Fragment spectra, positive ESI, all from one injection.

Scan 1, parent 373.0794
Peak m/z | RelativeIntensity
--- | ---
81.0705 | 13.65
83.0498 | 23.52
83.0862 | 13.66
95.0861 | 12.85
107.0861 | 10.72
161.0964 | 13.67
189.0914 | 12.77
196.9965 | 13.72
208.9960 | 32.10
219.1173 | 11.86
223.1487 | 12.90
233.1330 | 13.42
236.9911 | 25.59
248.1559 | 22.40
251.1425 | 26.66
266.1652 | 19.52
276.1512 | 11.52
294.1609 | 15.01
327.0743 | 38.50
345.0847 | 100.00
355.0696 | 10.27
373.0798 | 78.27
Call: Neutral losses: H2O to 355.0696, CO to 345.0847, CH2O2 to 327.0743. Candidate ion formulas, none certain: C20H22BrO2+, score 0.62; C15H18ClN2O7+, score 0.22; C19H14N2NaO5+, score 0.14. If C20H22BrO2+: fragments: 355.0696 C20H20BrO+, 345.0847 C19H22BrO+, 327.0743 C19H20Br+, 236.9911 C11H10BrO+, 233.1330 C18H17+, 223.1487 C17H19+, 219.1173 C17H15+, 208.9960 C10H10Br+, 196.9965 C9H10Br+, 189.0914 C12H13O2+, 161.0964 C11H13O+, 107.0861 C8H11+, 95.0861 C7H11+, 83.0862 C6H11+, 83.0498 C5H7O+, 81.0705 C6H9+. Observed at 631 s.

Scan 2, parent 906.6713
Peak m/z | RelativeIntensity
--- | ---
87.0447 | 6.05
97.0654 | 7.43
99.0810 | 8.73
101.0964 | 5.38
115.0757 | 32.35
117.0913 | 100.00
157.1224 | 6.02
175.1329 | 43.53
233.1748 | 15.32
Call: Likely CC(O)COC(C)COC(C)COC(C)COC(C)COC(C)COC(C)COC(C)COC(C)COC(C)COC(C)COC(C)COC(C)COC(C)COC(C)CO (C45H92O16, [M+NH4]+). Class: Organooxygen compounds. Confidence 0.77. Observed at 629 s.
Possible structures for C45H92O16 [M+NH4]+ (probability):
CC(O)COC(C)COC(C)COC(C)COC(C)COC(C)COC(C)COC(C)COC(C)COC(C)COC(C)COC(C)COC(C)COC(C)COC(C)CO 0.77
other 0.23
Peak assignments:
87.0447 C4H7O2+
97.0654 C6H9O+
99.0810 C6H11O+
101.0964 C6H13O+
115.0757 C6H11O2+
117.0913 C6H13O2+
157.1224 C9H17O2+
175.1329 C9H19O3+
233.1748 C12H25O4+

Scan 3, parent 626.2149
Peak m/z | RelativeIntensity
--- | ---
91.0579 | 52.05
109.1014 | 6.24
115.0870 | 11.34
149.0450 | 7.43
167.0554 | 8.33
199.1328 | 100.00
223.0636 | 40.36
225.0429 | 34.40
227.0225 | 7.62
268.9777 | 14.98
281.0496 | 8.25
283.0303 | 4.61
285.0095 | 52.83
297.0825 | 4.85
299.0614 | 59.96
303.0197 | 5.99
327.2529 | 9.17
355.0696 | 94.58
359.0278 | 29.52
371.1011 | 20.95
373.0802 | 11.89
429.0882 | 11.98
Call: Likely siloxane background ion. Confidence 0.95. Observed at 628 s.

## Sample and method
Source given for the study: environmental samples
MS platform: Q Exactive
Preparation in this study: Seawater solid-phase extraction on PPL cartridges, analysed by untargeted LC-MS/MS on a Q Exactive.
Material: coastal sea water DOM
Extract: PPL solid-phase extraction
Project: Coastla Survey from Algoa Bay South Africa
